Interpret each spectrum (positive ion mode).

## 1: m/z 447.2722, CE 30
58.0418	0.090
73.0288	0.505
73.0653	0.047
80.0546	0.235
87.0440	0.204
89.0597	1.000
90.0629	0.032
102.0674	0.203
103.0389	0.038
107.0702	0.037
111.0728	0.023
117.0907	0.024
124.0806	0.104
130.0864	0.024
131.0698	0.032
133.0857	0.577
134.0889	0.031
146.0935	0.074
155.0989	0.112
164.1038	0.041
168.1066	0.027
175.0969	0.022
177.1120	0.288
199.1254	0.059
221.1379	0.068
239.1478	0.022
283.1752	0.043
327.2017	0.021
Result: Likely multiply charged ion. This ion alone may not settle the call. Estimated probability 0.90. The spectrum may be mixed. RT = 567 s

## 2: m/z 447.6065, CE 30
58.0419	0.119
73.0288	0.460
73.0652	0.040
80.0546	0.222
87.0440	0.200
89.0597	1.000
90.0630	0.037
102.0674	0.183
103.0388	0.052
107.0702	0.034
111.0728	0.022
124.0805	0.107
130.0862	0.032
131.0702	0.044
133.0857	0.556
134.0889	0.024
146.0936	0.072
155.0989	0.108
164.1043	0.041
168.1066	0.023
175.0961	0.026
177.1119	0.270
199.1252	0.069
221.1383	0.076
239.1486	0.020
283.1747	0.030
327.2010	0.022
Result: Low-mass fragments fit 103.0388 C4H7O3+, 89.0597 C4H9O2+, 87.0440 C4H7O2+, 73.0288 C3H5O2+. Often a marker: 89.0597 (polyethylene glycol unit); isomers are possible. The spectrum may be mixed. RT = 568 s

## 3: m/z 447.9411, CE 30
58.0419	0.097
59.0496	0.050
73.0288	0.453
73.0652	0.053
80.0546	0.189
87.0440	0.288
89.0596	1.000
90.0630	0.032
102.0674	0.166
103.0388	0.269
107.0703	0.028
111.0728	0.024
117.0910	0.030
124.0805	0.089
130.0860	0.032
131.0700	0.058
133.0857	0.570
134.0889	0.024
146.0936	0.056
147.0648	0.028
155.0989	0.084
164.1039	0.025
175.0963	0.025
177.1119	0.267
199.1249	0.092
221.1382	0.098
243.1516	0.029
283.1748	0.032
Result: Low-mass fragments fit 131.0700 C6H11O3+, 103.0388 C4H7O3+, 89.0596 C4H9O2+, 87.0440 C4H7O2+, 73.0652 C4H9O+, 73.0288 C3H5O2+. Often a marker: 89.0596 (polyethylene glycol unit); isomers are possible. The spectrum may be mixed. RT = 571 s

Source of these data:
MS platform: Thermo Scientific Q Exactive Plus
Accession: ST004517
